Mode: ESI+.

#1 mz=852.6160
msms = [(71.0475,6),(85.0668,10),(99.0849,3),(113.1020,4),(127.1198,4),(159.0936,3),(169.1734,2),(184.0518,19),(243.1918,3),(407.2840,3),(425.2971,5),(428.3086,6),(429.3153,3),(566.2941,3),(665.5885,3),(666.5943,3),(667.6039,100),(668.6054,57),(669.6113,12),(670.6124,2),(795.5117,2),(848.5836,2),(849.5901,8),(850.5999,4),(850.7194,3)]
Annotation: Tentative composition C48H87NO9P+. (p = 0.52). It comes off at 8.4 min.
Peak formulas, by exact mass: 667.6039 = C45H79O3+

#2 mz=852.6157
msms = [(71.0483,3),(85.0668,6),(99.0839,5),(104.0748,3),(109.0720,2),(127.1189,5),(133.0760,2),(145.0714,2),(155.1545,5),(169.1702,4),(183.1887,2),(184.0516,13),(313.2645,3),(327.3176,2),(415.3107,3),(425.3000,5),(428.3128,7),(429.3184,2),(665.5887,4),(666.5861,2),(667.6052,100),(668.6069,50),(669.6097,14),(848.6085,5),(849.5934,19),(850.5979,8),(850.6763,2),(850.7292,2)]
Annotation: Tentative composition C48H87NO9P+. It comes off at 8.3 min.

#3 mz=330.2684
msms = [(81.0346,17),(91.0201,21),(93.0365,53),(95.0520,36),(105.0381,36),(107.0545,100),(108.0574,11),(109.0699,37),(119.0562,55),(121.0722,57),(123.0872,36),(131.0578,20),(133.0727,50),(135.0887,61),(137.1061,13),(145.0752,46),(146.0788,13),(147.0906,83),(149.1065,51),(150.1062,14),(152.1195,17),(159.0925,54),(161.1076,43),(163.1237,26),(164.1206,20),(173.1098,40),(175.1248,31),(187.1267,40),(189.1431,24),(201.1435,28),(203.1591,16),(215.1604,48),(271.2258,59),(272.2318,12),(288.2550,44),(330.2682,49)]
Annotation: Formula: undetermined. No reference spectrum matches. It comes off at 8.2 min.

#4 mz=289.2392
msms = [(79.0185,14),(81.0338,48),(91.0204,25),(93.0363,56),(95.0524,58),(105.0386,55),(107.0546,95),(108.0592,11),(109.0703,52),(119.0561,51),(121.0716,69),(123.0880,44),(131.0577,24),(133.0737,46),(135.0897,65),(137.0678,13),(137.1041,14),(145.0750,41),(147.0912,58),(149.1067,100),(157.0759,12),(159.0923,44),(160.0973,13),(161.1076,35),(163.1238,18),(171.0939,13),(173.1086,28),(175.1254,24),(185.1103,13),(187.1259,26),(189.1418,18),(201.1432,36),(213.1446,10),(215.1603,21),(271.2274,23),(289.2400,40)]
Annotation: Precursor loses H2O to 271.2274. Fragments with one fitting formula: 81.0338 C5H5O+. Formula: undetermined. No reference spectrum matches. It comes off at 8.0 min.

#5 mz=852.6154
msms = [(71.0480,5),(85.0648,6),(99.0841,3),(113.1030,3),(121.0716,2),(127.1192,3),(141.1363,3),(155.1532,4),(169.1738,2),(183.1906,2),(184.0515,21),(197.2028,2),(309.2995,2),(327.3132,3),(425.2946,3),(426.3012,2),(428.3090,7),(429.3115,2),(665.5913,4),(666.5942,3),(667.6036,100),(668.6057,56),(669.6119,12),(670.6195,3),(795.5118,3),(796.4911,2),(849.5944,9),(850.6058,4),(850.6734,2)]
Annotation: Tentative composition C48H87NO9P+. (p = 0.52). It comes off at 8.4 min.
Peak formulas, by exact mass: 667.6036 = C45H79O3+; 85.0648 = C5H9O+

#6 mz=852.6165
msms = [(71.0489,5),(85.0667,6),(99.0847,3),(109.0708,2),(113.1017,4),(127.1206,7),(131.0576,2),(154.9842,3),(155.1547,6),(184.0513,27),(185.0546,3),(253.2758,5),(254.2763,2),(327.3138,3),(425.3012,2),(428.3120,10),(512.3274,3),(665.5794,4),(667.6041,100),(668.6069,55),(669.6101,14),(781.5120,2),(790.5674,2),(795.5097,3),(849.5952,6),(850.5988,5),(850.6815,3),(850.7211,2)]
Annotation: Tentative composition C48H87NO9P+. (p = 0.52). It comes off at 8.1 min.
Peak formulas, by exact mass: 667.6041 = C45H79O3+; 71.0489 = C4H7O+

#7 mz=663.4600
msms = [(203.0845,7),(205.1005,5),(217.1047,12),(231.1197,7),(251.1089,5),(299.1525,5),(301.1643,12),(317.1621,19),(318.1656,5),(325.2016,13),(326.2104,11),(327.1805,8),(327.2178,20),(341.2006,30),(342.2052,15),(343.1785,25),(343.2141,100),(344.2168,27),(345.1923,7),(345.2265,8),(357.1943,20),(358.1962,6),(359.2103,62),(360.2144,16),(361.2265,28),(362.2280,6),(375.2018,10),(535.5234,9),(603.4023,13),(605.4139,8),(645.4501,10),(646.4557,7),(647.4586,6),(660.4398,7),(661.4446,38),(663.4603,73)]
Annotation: Formula: undetermined. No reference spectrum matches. It comes off at 8.1 min.

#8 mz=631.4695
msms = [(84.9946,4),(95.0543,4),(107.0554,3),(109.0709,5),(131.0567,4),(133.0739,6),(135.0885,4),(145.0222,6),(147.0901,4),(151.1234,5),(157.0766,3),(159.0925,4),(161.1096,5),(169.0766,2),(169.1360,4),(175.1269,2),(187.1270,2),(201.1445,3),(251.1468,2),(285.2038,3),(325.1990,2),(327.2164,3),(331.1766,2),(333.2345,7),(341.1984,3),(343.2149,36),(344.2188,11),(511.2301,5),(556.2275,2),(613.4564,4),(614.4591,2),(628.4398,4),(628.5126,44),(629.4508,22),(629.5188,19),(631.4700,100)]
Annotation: Fragments with one fitting formula: 169.0766 C11H9N2+, 157.0766 C10H9N2+, 151.1234 C9H15N2+. Formula: undetermined. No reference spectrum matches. It comes off at 8.2 min.

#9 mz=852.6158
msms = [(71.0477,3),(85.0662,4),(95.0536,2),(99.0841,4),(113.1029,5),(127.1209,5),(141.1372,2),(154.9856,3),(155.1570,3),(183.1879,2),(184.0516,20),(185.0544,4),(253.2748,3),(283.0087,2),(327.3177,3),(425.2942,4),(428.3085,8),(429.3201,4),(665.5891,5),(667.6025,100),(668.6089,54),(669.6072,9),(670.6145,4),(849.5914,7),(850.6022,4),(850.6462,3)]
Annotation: Tentative composition C48H87NO9P+. (p = 0.52). It comes off at 8.2 min.
Peak formulas, by exact mass: 668.6089 = C41H83NO3P+; 667.6025 = C45H79O3+; 665.5891 = C45H77O3+

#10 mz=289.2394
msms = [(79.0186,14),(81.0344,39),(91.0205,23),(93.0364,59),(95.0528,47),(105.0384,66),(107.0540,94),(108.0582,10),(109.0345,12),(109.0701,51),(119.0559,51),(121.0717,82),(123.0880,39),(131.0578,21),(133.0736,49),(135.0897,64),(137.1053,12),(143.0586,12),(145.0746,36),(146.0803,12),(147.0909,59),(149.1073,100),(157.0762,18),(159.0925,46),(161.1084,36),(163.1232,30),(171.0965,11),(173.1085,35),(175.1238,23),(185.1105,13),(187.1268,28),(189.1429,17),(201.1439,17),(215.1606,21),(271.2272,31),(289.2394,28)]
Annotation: Precursor loses H2O to 271.2272. Fragments with one fitting formula: 163.1232 C10H15N2+, 149.1073 C9H13N2+. Formula: undetermined. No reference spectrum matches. It comes off at 8.1 min.

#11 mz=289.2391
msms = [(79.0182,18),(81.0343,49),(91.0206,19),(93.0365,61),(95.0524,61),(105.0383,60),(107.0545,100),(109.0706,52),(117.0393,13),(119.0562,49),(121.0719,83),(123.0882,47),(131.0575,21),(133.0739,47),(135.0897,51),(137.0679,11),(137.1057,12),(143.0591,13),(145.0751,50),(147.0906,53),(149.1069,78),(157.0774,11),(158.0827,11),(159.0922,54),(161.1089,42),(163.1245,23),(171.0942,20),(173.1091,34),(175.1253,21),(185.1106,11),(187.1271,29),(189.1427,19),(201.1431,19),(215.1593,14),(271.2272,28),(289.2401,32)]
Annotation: Precursor loses H2O to 271.2272. Fragments with one fitting formula: 149.1069 C9H13N2+, 79.0182 C5H3O+. Formula: undetermined. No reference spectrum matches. It comes off at 8.0 min.

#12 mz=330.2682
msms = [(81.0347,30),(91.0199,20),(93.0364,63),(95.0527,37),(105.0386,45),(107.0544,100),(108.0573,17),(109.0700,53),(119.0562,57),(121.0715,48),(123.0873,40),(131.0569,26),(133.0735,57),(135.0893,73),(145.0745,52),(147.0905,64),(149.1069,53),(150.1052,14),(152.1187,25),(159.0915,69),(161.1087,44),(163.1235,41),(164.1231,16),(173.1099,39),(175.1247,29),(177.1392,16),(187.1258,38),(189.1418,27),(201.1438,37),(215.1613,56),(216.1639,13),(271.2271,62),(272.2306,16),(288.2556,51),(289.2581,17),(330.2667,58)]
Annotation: Formula: undetermined. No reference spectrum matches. It comes off at 8.2 min.

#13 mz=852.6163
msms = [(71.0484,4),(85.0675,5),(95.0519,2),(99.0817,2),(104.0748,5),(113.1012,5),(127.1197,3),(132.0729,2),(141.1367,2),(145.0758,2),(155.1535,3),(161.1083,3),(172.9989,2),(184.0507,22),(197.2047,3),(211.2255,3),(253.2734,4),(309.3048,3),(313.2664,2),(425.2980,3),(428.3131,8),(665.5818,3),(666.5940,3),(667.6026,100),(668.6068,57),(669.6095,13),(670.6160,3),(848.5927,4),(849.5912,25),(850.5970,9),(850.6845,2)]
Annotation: Tentative composition C48H87NO9P+. It comes off at 8.3 min.

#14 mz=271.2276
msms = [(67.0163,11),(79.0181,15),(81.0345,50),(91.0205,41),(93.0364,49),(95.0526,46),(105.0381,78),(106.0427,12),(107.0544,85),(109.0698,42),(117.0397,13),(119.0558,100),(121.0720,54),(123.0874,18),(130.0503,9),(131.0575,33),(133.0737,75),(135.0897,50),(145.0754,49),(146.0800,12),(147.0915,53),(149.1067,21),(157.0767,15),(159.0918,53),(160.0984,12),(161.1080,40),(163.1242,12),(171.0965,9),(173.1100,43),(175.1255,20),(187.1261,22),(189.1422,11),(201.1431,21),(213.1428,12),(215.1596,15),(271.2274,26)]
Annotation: Formula: undetermined. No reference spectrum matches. It comes off at 8.2 min.

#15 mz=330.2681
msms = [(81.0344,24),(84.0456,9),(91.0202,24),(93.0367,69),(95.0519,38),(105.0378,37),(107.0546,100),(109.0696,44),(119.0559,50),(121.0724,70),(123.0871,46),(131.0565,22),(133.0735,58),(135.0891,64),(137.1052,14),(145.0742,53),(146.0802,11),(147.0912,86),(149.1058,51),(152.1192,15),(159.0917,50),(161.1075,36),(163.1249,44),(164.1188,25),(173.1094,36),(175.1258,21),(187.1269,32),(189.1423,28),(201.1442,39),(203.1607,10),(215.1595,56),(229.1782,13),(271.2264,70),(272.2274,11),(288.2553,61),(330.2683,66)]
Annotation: Formula: undetermined. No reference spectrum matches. It comes off at 8.1 min.

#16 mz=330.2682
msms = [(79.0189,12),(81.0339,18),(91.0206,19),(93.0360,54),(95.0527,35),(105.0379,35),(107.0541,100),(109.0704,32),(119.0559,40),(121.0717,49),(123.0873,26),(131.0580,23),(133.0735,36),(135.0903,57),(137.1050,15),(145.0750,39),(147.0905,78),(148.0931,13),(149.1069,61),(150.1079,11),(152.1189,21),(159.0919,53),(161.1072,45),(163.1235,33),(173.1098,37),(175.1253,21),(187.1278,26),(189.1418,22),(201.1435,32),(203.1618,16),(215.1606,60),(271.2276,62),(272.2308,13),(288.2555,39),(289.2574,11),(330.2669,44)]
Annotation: Fragments with one fitting formula: 81.0339 C5H5O+. Formula: undetermined. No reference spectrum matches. It comes off at 8.2 min.

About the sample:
Organism or sample type: Sarcophyton trocheliophorum
Instrument: maXis
Preparation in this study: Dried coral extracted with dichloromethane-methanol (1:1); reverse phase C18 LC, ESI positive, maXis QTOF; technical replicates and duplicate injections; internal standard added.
Run details: method: C18 reverse phase, ESI positive, maXis; latitude and longitude as deposited: 7.54 N, 134.47 E; setting: West Channel; extract: dichloromethane-methanol (1:1); material: soft coral crude extract
Dataset: Sarcophyton coral samples from Palau
